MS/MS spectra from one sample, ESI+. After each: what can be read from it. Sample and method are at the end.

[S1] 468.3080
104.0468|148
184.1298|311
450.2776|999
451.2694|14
Ion formula C22H47NO7P+; adduct and structure open. A better scan would help confirm this. Retention time: 6.2 min.

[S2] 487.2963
263.0456|10
319.1092|170 (C17H20O4P+)
375.1721|999 (C21H28O4P+)
431.2343|162 (C25H36O4P+ (loss of C4H8))
Tentatively CC(C)(C)c1cc2c(c(C(C)(C)C)c1)OP(=O)(O)Oc1c(cc(C(C)(C)C)cc1C(C)(C)C)C2 (C29H43O4P, [M+H]+). Likely class: Organic phosphoric acids and derivatives. (p = 0.53). Retention time: 5.9 min.
Candidates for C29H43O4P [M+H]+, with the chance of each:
CC(C)(C)c1cc2c(c(C(C)(C)C)c1)OP(=O)(O)Oc1c(cc(C(C)(C)C)cc1C(C)(C)C)C2 (53%)
CC(C)(C)c1ccc2c(C(C)(C)C)c1Cc1c(C(C)(C)C)ccc(c1C(C)(C)C)OP(=O)(O)O2 (4%)
COP1(=O)Oc2c(cc(C(C)(C)C)cc2C(C)(C)C)-c2cc(C(C)(C)C)cc(C(C)(C)C)c2O1 (4%)
CC(C)(C)c1cc2c(c(C(C)(C)C)c1)Cc1c(cc(C(C)(C)C)cc1C(C)(C)C)OP(=O)(O)O2 (4%)
not listed (35%)

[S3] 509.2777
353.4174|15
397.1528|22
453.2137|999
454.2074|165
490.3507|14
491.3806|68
Ion formula C29H43NaO4P+; adduct and structure open. Another ion of the same compound would help confirm this. Retention time: 6.1 min.

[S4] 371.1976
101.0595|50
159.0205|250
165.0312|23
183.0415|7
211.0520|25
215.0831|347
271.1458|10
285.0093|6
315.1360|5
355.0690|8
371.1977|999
Likely metal adduct ion. (p = 0.51). Retention time: 6.5 min.

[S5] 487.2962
319.1093|165 (C17H20O4P+)
375.1720|999 (C21H28O4P+)
431.2342|168 (C25H36O4P+ (loss of C4H8))
Tentatively CC(C)(C)c1cc2c(c(C(C)(C)C)c1)OP(=O)(O)Oc1c(cc(C(C)(C)C)cc1C(C)(C)C)C2 (C29H43O4P, [M+H]+). Likely class: Organic phosphoric acids and derivatives. (p = 0.53). Retention time: 6.0 min.
Candidates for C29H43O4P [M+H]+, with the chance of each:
CC(C)(C)c1cc2c(c(C(C)(C)C)c1)OP(=O)(O)Oc1c(cc(C(C)(C)C)cc1C(C)(C)C)C2 (53%)
CC(C)(C)c1ccc2c(C(C)(C)C)c1Cc1c(C(C)(C)C)ccc(c1C(C)(C)C)OP(=O)(O)O2 (4%)
COP1(=O)Oc2c(cc(C(C)(C)C)cc2C(C)(C)C)-c2cc(C(C)(C)C)cc(C(C)(C)C)c2O1 (4%)
CC(C)(C)c1cc2c(c(C(C)(C)C)c1)Cc1c(cc(C(C)(C)C)cc1C(C)(C)C)OP(=O)(O)O2 (4%)
not listed (35%)

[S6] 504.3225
319.1103|62 (C17H20O4P+)
375.1721|999 (C21H28O4P+)
431.2347|706 (C25H36O4P+ (loss of C4H11N))
487.2977|206 (C29H44O4P+ (loss of NH3))
Ion formula probably C29H47NO4P+. (p = 0.59). Retention time: 6.1 min.
Candidates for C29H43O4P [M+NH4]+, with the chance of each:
CC(C)(C)c1cc2c(c(C(C)(C)C)c1)OP(=O)(O)Oc1c(cc(C(C)(C)C)cc1C(C)(C)C)C2 (47%)
not listed (53%)

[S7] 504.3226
319.1093|61 (C17H20O4P+)
375.1718|999 (C21H28O4P+)
431.2340|706 (C25H36O4P+ (loss of C4H11N))
487.2970|237 (C29H44O4P+ (loss of NH3))
Ion formula probably C29H47NO4P+. (p = 0.59). Retention time: 5.8 min.
Candidates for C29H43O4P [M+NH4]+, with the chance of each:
CC(C)(C)c1cc2c(c(C(C)(C)C)c1)OP(=O)(O)Oc1c(cc(C(C)(C)C)cc1C(C)(C)C)C2 (47%)
not listed (53%)

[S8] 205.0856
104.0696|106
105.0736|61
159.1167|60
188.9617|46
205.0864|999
Ion formula C12H13O3+; adduct and structure open. A better scan would help confirm this. Retention time: 6.1 min.

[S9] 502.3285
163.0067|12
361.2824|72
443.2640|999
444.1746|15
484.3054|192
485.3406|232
Ion formula probably C26H49NO6P+. A better scan would help confirm this. Some main peaks are unassigned, so the spectrum may be mixed. Retention time: 6.8 min.

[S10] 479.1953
117.0100|61
147.0209|20 (C5H8O3P+)
149.0363|89 (C5H10O3P+)
161.0364|60 (C6H10O3P+)
163.0521|142 (C6H12O3P+)
165.0676|17
168.0768|36
179.0470|208 (C6H12O4P+)
189.0312|52 (C7H10O4P+)
193.0626|300 (C7H14O4P+)
214.0826|45
227.0476|17
241.0631|32 (C11H14O4P+)
245.0942|89 (C11H18O4P+)
259.0135|13
273.0295|18
283.1098|66 (C14H20O4P+)
353.1892|26
361.0968|16
367.0715|41 (C13H21O8P2+)
369.1832|32 (C19H30O5P+)
383.1982|48 (C20H32O5P+ (loss of CH5O3P))
391.1066|69 (C16H25O7P2+ (loss of C5H12O))
401.2091|33
417.1594|25 (C19H31O6P2+ (loss of C2H6O2))
423.1333|481 (C17H29O8P2+ (loss of C4H8))
447.1699|143 (C20H33O7P2+ (loss of CH4O))
479.1957|999 (C21H37O8P2+ (precursor))
Ion formula probably C21H37O8P2+. (p = 0.58). Retention time: 6.2 min.

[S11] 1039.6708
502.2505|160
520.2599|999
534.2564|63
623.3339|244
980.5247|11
Ion formula probably C52H101N2O14P2+. A better scan would help confirm this. Some main peaks are unassigned, so the spectrum may be mixed. Retention time: 6.8 min.

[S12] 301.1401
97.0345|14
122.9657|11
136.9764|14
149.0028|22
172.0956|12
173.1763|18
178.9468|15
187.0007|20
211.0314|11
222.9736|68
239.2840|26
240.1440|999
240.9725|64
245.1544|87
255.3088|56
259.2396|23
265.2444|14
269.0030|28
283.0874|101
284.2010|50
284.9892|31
Ion formula C16H22NaO4+; adduct and structure open. Another ion of the same compound would help confirm this. Some main peaks are unassigned, so the spectrum may be mixed. Retention time: 6.5 min.

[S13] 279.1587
120.1597|11
123.1090|15
137.0955|12
149.0233|999 (C8H5O3+)
186.1423|10
211.9115|13
229.9241|105
239.9214|47
249.9034|13
269.9777|11
C16H23O4+; most likely C16H22O4 as [M+H]+. No structure assigned. Likely class: Benzene and substituted derivatives. (p = 0.92). Retention time: 5.7 min.
Candidates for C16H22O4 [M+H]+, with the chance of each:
Dibutyl phthalate, CCCCOC(=O)c1ccccc1C(=O)OCCCC (30%)
Diisobutyl phthalate, CC(C)COC(=O)c1ccccc1C(=O)OCC(C)C (8%)
MEHP, CCCCC(CC)COC(=O)c1ccccc1C(=O)O (5%)
Octyl hydrogen phthalate, CCCCCCCCOC(=O)c1ccccc1C(=O)O (5%)
not listed (52%)

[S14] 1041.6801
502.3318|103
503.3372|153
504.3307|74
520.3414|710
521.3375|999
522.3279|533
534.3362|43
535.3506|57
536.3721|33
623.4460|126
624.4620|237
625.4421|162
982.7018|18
Ion formula probably C52H101N2O14P2+. The selected precursor is its M+2 isotope peak. Retention time: 6.9 min.

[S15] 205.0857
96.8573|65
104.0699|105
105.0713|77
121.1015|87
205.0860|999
Ion formula probably C12H13O3+. A better scan would help confirm this. Retention time: 6.5 min.

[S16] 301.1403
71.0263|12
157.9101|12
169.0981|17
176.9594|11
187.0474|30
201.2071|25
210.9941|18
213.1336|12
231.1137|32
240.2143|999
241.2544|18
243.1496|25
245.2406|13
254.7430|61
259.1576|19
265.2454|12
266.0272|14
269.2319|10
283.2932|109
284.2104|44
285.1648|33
Ion formula C16H22NaO4+; adduct and structure open. Another ion of the same compound would help confirm this. Some main peaks are unassigned, so the spectrum may be mixed. Retention time: 6.2 min.

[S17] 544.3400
104.1067|620 (C5H14NO+)
105.1099|74
125.0001|13
146.9817|63
184.0731|999 (C5H15NO4P+)
258.1096|21
338.2763|10
339.2801|15
483.2527|14
484.2515|237
485.2538|660
526.3290|48 (C28H49NO6P+ (loss of H2O))
544.3375|157 (C28H51NO7P+ (precursor))
Probably LPC 20:4, C28H50NO7P, as [M+H]+. (p = 0.75). Retention time: 6.9 min.

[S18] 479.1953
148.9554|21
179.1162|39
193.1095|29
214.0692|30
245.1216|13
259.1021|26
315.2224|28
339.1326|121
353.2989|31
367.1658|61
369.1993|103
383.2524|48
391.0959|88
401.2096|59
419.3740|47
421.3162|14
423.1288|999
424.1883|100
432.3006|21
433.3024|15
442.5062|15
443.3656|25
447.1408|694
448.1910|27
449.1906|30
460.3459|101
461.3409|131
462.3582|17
Ion formula probably C21H37O8P2+. A better scan would help confirm this. Some main peaks are unassigned, so the spectrum may be mixed. Retention time: 6.2 min.

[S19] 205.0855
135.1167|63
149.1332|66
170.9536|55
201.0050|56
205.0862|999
Ion formula probably C12H13O3+. A better scan would help confirm this. Retention time: 6.3 min.

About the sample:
MS platform: LTQ Velos ETD
Study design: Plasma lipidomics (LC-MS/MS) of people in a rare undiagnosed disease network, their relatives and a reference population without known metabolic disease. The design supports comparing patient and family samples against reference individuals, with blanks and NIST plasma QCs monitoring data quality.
Method: LC-MS/MS lipidomics positive mode
Run type: pooled QC
Data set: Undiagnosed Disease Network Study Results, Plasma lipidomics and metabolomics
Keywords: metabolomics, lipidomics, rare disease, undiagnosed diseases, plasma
